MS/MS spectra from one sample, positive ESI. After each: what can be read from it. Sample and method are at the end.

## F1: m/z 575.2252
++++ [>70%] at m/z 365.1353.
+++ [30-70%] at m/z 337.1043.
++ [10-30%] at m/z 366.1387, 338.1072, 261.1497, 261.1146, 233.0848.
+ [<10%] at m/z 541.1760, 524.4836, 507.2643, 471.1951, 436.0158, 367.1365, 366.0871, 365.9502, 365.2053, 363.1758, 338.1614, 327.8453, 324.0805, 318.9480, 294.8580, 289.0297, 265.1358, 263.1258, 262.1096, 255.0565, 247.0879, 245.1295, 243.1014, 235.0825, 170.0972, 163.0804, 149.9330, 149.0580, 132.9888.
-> By mass alone: 170.0972 C12H12N+. Tentative formulas, best first: C28H35N2O11+, score 0.08. It comes off at 193 s.

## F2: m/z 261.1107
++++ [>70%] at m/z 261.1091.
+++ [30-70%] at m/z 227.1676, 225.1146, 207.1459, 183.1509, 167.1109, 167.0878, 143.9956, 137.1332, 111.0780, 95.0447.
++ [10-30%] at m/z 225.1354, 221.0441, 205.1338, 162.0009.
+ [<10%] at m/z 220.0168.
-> Ion formula probably C13H18NaO4+. Another ion of the same compound would help confirm this. Some main peaks are unassigned, so the spectrum may be mixed. It comes off at 195 s.

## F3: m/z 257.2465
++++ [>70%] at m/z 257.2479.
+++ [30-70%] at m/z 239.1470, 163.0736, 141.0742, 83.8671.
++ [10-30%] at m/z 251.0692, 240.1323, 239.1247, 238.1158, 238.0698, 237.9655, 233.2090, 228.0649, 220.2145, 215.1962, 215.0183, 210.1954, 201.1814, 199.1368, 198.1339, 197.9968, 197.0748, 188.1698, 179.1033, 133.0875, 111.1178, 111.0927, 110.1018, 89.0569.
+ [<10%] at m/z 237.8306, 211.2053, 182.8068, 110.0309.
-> Ion formula probably C16H33O2+. This scan alone may not settle the call. Some main peaks are unassigned, so the spectrum may be mixed. It comes off at 196 s.

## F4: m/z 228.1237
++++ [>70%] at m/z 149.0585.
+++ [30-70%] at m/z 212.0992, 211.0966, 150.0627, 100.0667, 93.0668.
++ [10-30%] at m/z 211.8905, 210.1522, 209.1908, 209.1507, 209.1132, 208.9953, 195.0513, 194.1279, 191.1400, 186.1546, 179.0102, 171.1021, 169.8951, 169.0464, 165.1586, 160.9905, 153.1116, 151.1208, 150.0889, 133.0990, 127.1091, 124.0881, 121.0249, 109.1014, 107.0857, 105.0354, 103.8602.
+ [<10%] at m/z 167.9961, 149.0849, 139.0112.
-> Ion formula probably C11H18NO4+. Some main peaks are unassigned, so the spectrum may be mixed. It comes off at 196 s.

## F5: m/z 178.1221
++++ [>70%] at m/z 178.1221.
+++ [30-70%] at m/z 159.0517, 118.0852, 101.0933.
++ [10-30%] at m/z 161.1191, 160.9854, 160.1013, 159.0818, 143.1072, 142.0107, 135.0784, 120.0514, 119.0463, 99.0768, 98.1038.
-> Ion formula probably C11H16NO+. This scan alone may not settle the call. Some main peaks are unassigned, so the spectrum may be mixed. It comes off at 197 s.

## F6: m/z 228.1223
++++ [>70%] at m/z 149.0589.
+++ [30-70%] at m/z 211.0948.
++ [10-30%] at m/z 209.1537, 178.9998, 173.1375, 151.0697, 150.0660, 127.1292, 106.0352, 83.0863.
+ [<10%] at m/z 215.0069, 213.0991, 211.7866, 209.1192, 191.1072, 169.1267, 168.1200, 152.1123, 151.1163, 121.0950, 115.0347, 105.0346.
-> Ion formula probably C11H18NO4+. This scan alone may not settle the call. It comes off at 200 s.

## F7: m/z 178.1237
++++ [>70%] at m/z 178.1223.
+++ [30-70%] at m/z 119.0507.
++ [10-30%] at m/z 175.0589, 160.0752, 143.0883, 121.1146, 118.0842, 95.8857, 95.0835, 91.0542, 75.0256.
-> Ion formula probably C11H16NO+. This scan alone may not settle the call. Some main peaks are unassigned, so the spectrum may be mixed. It comes off at 201 s.

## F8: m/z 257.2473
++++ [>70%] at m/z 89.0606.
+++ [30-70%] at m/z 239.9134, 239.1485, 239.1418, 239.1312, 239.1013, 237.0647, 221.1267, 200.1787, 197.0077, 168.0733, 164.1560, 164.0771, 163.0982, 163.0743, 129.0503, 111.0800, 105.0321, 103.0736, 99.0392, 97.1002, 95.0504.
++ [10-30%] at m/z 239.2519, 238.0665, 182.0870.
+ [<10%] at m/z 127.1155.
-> Ion formula probably C16H33O2+. Some main peaks are unassigned, so the spectrum may be mixed. It comes off at 207 s.

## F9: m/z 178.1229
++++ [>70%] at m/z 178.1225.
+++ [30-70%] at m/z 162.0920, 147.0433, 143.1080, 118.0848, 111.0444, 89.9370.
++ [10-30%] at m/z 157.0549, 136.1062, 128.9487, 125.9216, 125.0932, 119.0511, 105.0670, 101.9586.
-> C11H16NO+; most likely C11H15NO as [M+H]+. No structure assigned. Some main peaks are unassigned, so the spectrum may be mixed. It comes off at 213 s.

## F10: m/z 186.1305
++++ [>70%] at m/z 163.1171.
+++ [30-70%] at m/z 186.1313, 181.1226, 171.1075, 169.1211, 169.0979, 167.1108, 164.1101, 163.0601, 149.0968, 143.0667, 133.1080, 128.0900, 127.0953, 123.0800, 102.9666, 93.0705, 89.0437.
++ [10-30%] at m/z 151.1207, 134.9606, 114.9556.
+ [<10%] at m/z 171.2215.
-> Unknown. It comes off at 216 s.

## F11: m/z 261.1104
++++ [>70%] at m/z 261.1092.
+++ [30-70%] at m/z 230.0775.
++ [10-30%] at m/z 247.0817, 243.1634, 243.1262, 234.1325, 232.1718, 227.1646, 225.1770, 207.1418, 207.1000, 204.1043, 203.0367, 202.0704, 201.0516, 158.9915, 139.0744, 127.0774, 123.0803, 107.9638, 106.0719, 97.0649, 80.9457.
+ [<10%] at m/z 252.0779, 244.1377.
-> Ion formula probably C13H18NaO4+. Another ion of the same compound would help confirm this. Some main peaks are unassigned, so the spectrum may be mixed. It comes off at 235 s.

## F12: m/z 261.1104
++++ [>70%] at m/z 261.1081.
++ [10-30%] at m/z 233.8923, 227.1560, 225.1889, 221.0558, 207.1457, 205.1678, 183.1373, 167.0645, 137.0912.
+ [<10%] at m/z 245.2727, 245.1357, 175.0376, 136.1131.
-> Ion formula probably C13H18NaO4+. Another ion of the same compound would help confirm this. It comes off at 236 s.

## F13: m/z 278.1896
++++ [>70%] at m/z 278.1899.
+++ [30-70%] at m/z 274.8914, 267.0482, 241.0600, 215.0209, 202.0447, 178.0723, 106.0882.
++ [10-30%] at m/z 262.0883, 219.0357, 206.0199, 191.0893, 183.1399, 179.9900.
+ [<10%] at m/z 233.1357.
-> Ion formula probably C20H24N+. This scan alone may not settle the call. Some main peaks are unassigned, so the spectrum may be mixed. It comes off at 241 s.

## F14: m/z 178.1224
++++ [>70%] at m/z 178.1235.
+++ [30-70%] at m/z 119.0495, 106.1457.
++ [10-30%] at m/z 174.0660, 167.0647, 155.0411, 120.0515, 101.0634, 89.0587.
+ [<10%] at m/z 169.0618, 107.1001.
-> Composition C11H16NO+; not identified further. This scan alone may not settle the call. It comes off at 251 s.

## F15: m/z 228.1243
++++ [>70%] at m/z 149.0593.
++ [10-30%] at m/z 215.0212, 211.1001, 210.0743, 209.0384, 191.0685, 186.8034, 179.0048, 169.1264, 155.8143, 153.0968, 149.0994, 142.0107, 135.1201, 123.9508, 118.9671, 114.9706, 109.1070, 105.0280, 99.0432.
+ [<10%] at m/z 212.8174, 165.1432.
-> Composition C11H18NO4+; not identified further. This scan alone may not settle the call. Some main peaks are unassigned, so the spectrum may be mixed. It comes off at 251 s.

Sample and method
Sample origin: Homo sapiens
MS platform: maXis
Preparation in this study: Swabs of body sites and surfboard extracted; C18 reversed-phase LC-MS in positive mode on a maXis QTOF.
Sample: material: skin swab: Ear; method: C18 reversed phase, positive mode, maXis
Dataset: Surferbiome Ireland
Repository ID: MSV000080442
